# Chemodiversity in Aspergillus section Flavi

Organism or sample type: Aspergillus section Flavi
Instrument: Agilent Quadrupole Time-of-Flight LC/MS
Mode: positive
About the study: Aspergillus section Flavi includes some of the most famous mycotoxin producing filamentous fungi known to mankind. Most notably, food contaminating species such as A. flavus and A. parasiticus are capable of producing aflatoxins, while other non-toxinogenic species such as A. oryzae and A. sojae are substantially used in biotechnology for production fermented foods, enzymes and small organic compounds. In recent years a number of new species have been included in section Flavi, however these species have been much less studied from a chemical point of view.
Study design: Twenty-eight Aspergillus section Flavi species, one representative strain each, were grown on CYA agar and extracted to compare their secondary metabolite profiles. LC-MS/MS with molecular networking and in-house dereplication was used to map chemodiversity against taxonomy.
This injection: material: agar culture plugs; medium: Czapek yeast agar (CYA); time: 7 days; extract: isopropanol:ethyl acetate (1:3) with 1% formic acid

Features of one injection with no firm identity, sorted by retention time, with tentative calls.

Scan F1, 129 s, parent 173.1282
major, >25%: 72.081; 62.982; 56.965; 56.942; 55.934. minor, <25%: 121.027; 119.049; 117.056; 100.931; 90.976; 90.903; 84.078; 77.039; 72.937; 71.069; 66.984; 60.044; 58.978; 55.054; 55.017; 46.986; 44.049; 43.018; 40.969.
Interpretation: Likely formula C8H16N2O2 ([M+H]+, ion C8H17N2O2+). Some main peaks are unassigned, so the spectrum may be mixed.

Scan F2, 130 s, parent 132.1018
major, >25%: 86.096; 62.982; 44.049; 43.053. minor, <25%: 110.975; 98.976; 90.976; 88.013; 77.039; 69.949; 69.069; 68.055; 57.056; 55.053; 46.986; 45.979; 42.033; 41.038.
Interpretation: Tentatively Leucine, CC(C)CC(N)C(=O)O or a related isomer (C6H13NO2, [M+H]+). Class: Carboxylic acids and derivatives. Confidence 0.54.
Annotated peaks: m/z 41.038 C3H5+ loss of C3H9NO2; m/z 42.033 C2H4N+ loss of C4H10O2; m/z 43.053 C3H7+ loss of C3H7NO2; m/z 44.049 C2H6N+ loss of C4H8O2; m/z 55.053 C4H7+ loss of C2H7NO2; m/z 69.069 C5H9+ loss of CH5NO2; m/z 86.096 C5H12N+ loss of CH2O2
Candidates for C6H13NO2 [M+H]+, with the chance of each: Leucine, CC(C)CC(N)C(=O)O 0.54; Isoleucine, CCC(C)C(N)C(=O)O 0.10; other 0.36

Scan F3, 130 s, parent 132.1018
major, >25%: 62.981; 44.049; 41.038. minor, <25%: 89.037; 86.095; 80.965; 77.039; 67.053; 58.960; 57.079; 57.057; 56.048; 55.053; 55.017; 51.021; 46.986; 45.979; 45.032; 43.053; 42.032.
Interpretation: Likely formula C6H13NO2 ([M+H]+, ion C6H14NO2+). Class: Carboxylic acids and derivatives. A better scan would help confirm this. Confidence 0.92.
Annotated peaks: m/z 41.038 C3H5+ loss of C3H9NO2; m/z 44.049 C2H6N+ loss of C4H8O2; m/z 55.053 C4H7+ loss of C2H7NO2
Candidates for C6H13NO2 [M+H]+, with the chance of each: Leucine, CC(C)CC(N)C(=O)O 0.44; other 0.56

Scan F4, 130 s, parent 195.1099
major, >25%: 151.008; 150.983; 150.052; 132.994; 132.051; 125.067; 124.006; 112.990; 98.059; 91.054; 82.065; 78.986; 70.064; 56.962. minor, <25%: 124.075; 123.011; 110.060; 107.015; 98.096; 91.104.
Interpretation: Best ion formula, uncertain: C8H16N2NaO2+. This ion alone may not settle the call. Some main peaks are unassigned, so the spectrum may be mixed.

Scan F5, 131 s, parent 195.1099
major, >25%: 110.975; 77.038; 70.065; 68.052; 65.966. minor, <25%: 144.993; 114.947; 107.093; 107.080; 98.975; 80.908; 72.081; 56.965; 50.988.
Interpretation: Best ion formula, uncertain: C8H16N2NaO2+. This ion alone may not settle the call. Some main peaks are unassigned, so the spectrum may be mixed.

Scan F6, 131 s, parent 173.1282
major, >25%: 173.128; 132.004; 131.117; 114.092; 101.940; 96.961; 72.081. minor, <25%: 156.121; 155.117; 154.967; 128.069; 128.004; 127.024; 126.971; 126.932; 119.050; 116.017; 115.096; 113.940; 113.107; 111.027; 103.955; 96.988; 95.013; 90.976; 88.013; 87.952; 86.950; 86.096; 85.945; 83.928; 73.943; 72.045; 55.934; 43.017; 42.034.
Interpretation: Likely formula C8H16N2O2 ([M+H]+, ion C8H17N2O2+). Some main peaks are unassigned, so the spectrum may be mixed.

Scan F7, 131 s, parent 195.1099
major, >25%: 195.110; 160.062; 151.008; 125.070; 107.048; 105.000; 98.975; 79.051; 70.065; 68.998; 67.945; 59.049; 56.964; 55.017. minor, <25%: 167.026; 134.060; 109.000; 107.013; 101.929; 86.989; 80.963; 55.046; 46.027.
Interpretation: Best ion formula, uncertain: C8H16N2NaO2+. This ion alone may not settle the call.

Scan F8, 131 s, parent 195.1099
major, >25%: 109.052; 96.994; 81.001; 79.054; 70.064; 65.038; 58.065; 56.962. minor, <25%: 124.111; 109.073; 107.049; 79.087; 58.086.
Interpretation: Best ion formula, uncertain: C8H16N2NaO2+. This ion alone may not settle the call. Confidence 0.81.
Annotated peaks: m/z 58.065 C3H8N+ loss of C5H8NNaO2; m/z 65.038 C5H5+ loss of C3H11N2NaO2; m/z 70.064 C4H8N+ loss of C4H8NNaO2; m/z 79.054 C6H7+ loss of C2H9N2NaO2; m/z 107.049 C7H7O+ loss of CH9N2NaO; m/z 109.052 C6H7NO+•; m/z 109.073 C4H10N2Na+ loss of C4H6O2; m/z 124.111 C8H14N+ loss of H2NNaO2

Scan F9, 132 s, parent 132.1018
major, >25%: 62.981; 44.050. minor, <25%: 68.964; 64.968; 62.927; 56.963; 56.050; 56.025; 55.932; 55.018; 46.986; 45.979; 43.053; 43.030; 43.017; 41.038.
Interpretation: Tentatively Leucine, CC(C)CC(N)C(=O)O or a related isomer (C6H13NO2, [M+H]+). Some main peaks are unassigned, so the spectrum may be mixed.

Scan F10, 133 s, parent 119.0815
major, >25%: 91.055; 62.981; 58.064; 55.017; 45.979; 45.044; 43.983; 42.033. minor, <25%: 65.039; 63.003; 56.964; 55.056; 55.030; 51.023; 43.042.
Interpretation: Best ion formula, uncertain: C4H11N2O2+.

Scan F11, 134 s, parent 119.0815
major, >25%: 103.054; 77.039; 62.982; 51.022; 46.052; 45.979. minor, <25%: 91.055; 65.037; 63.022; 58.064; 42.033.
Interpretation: Likely formula C4H10N2O2 ([M+H]+, ion C4H11N2O2+). Some main peaks are unassigned, so the spectrum may be mixed.

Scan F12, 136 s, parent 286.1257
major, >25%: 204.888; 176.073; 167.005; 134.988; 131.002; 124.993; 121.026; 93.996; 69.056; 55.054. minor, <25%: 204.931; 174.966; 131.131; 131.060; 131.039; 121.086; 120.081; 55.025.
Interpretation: The ion is C11H21NNaO6+. This ion alone may not settle the call. Some main peaks are unassigned, so the spectrum may be mixed.

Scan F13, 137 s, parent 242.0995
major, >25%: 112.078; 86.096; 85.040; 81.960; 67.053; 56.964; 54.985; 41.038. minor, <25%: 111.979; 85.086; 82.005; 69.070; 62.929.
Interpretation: The ion is C9H17NNaO5+. This ion alone may not settle the call. Some main peaks are unassigned, so the spectrum may be mixed.

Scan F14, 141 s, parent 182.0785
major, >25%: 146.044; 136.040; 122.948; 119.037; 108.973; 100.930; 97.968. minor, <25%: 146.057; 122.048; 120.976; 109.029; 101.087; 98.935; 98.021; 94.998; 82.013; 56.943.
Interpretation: Best ion formula, uncertain: C7H13NNaO3+. A better scan would help confirm this. Some main peaks are unassigned, so the spectrum may be mixed.

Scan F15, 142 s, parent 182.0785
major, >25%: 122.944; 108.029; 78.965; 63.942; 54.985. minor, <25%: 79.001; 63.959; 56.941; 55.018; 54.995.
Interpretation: Best ion formula, uncertain: C7H13NNaO3+. A better scan would help confirm this. Some main peaks are unassigned, so the spectrum may be mixed.
